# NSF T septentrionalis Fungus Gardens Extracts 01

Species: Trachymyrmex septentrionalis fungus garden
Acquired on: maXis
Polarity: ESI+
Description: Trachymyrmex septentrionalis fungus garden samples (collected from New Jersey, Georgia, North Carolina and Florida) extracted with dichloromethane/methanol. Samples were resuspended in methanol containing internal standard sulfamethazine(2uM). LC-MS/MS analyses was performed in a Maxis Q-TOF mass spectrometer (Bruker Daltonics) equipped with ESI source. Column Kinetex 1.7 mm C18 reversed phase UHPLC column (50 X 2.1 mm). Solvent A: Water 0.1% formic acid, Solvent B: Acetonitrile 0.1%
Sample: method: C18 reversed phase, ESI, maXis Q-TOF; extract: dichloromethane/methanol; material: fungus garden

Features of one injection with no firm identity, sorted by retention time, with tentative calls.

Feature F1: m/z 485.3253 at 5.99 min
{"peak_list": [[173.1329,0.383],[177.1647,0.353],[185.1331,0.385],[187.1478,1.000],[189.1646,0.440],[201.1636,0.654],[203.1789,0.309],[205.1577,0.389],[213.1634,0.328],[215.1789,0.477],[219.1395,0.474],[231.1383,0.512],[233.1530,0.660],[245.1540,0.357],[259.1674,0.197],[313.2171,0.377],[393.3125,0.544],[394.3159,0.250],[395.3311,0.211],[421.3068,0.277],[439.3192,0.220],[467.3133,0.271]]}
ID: Ion C30H45O5+, likely [M+H]+ of C30H44O5; structure open. (p = 0.71).
Assigned peaks: m/z 173.1329 C13H17+ | m/z 185.1331 C14H17+ | m/z 187.1478 C14H19+ | m/z 189.1646 C14H21+ | m/z 201.1636 C15H21+ | m/z 203.1789 C15H23+ | m/z 205.1577 C14H21O+ | m/z 213.1634 C16H21+ | m/z 215.1789 C16H23+ | m/z 231.1383 C15H19O2+ | m/z 233.1530 C15H21O2+ | m/z 245.1540 C16H21O2+ | m/z 313.2171 C21H29O2+ | m/z 395.3311 C28H43O+ | m/z 439.3192 C29H43O3+ | m/z 467.3133 C30H43O4+

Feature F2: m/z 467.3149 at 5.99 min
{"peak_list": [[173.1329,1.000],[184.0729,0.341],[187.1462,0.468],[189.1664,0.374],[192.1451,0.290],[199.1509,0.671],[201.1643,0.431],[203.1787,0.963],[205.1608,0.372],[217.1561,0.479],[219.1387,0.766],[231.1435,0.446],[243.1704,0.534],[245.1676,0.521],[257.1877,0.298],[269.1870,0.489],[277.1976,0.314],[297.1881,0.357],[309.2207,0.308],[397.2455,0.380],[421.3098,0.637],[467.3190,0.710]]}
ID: Losses from the precursor: CH2O2 to 421.3098.

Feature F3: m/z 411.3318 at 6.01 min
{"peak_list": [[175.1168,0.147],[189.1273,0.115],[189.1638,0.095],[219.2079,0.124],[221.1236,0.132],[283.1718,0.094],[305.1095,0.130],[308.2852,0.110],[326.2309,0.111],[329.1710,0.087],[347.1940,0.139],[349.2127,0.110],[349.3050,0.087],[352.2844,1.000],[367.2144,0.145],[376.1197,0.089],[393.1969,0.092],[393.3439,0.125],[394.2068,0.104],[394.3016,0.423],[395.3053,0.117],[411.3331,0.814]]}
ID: Ion formula probably C22H43N4O3+. A better scan would help confirm this.

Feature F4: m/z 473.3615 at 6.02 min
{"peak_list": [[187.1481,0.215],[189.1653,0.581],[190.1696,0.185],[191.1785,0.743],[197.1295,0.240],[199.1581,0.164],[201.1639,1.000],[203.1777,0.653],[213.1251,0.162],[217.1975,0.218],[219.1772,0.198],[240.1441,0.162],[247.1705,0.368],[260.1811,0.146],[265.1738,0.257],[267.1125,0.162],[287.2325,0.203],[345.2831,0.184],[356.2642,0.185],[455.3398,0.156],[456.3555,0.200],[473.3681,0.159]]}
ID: The ion is C30H49O4+.

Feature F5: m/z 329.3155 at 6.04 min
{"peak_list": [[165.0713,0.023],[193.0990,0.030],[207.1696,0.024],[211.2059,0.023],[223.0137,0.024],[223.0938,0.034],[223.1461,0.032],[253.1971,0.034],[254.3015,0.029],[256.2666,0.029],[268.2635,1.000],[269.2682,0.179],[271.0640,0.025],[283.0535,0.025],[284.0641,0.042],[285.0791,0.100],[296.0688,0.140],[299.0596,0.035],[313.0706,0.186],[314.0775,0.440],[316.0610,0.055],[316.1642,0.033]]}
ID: The ion is C19H41N2O2+. A better scan would help confirm this.

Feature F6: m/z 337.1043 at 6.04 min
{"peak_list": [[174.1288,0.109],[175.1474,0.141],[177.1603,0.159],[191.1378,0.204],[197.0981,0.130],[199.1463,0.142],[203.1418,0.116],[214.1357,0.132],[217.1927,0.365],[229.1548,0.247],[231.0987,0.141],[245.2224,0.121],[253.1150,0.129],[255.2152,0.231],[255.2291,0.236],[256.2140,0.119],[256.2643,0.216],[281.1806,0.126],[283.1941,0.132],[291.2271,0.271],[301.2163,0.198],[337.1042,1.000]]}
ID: Ion formula probably C18H18NaO5+. Another ion of the same compound would help confirm this. Much of the strong signal is not assigned to this ion.

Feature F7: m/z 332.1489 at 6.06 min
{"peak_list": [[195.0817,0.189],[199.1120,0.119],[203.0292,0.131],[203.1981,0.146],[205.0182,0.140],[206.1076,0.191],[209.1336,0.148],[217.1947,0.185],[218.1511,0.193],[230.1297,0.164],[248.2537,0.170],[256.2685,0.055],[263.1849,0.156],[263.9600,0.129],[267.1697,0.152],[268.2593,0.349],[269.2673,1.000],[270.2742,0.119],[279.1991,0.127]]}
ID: Ion formula probably C18H22NO5+. Another ion of the same compound would help confirm this. Much of the strong signal is not assigned to this ion.

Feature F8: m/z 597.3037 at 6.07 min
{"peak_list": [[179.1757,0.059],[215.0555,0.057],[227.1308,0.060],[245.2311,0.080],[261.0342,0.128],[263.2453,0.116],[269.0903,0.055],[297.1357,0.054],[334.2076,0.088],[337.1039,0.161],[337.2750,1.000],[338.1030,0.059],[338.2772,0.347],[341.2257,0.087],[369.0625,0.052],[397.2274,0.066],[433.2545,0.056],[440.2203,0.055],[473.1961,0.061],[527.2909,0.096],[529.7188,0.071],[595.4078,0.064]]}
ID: Ion formula probably C27H50O12P+. A better scan would help confirm this. (p = 0.80).
Assigned peaks: m/z 215.0555 C9H11O6+ | m/z 337.1039 C13H22O8P+ | m/z 337.2750 C21H37O3+ | m/z 433.2545 C18H42O9P+

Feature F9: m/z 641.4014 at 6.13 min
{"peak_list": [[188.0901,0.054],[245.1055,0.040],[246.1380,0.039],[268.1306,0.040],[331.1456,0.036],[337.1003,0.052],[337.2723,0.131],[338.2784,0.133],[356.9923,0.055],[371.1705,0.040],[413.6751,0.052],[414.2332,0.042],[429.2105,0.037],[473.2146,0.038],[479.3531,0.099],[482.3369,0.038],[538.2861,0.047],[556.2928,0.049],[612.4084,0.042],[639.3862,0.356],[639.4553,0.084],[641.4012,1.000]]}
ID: Ion formula probably C36H58NaO8+.

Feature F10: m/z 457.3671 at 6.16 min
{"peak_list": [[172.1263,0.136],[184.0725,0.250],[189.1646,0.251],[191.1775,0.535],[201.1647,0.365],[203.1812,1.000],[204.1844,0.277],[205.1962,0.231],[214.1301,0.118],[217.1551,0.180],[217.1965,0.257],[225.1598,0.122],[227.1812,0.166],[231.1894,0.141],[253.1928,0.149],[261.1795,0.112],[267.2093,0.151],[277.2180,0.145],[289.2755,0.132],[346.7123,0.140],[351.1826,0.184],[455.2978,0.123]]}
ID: The ion is C30H49O3+.

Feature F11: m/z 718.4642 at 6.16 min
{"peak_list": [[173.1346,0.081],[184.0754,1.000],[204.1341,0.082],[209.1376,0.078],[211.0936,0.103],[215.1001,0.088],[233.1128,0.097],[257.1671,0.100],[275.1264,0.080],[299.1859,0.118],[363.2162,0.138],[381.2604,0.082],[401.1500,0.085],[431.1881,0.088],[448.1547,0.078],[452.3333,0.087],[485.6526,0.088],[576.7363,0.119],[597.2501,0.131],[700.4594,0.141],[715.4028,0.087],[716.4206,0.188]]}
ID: Probably PS 31:2, C37H68NO10P, as [M+H]+. (p = 0.74).
Assigned peaks: m/z 184.0754 C12H10NO+ | m/z 209.1376 C9H21O5+ | m/z 299.1859 C16H27O5+ | m/z 363.2162 C21H31O5+

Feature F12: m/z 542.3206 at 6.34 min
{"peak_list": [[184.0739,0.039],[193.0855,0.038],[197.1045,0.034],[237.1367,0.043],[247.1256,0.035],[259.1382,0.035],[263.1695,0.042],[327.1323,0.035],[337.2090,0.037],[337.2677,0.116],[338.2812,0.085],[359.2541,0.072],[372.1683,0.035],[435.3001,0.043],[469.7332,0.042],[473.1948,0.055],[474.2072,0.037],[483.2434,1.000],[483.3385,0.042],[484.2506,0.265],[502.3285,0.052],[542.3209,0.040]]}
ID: The ion is C26H50NNaO7P+. Much of the strong signal is not assigned to this ion.

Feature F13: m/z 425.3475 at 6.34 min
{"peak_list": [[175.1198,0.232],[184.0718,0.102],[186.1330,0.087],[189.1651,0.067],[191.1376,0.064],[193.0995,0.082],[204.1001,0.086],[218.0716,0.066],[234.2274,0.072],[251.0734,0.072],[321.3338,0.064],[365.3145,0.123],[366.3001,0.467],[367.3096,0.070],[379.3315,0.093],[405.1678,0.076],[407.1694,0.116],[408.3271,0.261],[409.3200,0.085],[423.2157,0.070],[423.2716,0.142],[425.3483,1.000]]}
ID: Ion formula probably C23H45N4O3+.

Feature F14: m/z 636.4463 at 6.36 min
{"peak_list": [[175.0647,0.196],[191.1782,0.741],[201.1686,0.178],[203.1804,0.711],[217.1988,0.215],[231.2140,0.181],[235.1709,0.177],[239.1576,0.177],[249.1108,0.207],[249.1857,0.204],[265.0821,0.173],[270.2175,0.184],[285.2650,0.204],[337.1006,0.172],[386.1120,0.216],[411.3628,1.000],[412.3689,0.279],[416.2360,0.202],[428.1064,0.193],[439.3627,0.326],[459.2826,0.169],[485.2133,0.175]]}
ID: The ion is C36H62NO8+.

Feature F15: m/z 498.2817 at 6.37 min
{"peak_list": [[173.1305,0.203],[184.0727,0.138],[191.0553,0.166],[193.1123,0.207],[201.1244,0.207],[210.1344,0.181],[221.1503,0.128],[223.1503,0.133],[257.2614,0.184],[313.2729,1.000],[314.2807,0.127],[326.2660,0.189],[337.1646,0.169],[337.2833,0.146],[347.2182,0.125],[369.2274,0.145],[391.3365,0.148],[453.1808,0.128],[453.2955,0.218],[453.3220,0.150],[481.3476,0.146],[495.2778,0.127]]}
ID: A weak lead: LPS 16:0, C22H44NO9P, [M+H]+.

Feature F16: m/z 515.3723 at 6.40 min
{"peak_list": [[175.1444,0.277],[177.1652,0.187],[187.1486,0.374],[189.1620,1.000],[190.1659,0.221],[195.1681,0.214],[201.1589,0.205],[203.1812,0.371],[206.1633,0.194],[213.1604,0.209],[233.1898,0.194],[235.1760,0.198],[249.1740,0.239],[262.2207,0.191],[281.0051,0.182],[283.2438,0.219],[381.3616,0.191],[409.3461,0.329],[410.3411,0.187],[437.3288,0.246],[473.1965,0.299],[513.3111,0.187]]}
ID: The ion is C32H51O5+. A better scan would help confirm this. Much of the strong signal is not assigned to this ion.

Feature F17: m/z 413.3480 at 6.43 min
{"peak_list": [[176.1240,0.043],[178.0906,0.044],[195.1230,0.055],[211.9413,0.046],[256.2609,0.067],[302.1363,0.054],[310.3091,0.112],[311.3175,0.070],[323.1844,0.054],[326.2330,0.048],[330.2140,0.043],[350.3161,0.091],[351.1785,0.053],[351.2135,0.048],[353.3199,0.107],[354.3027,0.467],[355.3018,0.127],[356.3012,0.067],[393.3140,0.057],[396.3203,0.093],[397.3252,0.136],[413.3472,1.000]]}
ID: Ion formula probably C22H45N4O3+.

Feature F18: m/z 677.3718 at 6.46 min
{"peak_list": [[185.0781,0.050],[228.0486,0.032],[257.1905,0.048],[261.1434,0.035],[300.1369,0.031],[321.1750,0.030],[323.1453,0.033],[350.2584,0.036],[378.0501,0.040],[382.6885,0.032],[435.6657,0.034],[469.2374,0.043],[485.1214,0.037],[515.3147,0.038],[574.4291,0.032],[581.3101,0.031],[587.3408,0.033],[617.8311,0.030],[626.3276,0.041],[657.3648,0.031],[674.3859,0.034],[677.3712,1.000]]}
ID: Ion formula probably C31H58NaO14+. Another ion of the same compound would help confirm this.

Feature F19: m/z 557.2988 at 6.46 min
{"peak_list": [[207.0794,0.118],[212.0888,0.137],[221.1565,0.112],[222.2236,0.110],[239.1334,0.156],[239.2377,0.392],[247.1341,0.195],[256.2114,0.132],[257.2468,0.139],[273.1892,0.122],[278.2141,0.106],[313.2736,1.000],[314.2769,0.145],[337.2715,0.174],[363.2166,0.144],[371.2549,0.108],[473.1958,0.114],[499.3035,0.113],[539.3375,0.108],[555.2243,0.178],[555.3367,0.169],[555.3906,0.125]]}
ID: Probably SQMG 16:0, C25H48O11S, as [M+H]+.

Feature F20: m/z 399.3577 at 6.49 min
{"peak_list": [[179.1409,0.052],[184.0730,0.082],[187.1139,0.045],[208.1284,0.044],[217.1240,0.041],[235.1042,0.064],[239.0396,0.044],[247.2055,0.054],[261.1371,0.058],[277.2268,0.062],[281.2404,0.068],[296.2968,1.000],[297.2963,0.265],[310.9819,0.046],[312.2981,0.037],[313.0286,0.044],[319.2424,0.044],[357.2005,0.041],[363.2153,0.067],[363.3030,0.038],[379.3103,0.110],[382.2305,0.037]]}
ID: Ion formula probably C23H47N2O3+.

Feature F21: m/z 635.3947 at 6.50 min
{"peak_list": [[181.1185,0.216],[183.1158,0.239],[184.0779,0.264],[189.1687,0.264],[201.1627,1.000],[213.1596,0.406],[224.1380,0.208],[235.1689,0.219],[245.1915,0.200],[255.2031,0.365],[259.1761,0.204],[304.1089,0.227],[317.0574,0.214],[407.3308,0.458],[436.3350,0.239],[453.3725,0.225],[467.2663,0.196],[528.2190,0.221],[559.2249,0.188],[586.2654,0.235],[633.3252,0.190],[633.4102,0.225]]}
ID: Ion formula probably C39H55O7+. A better scan would help confirm this. Much of the strong signal is not assigned to this ion.

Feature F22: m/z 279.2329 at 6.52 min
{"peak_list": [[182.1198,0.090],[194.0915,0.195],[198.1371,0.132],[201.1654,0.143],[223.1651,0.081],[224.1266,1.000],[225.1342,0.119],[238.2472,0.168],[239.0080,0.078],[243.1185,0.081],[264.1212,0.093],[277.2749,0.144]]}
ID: Ion formula probably C18H31O2+. A better scan would help confirm this. Much of the strong signal is not assigned to this ion.
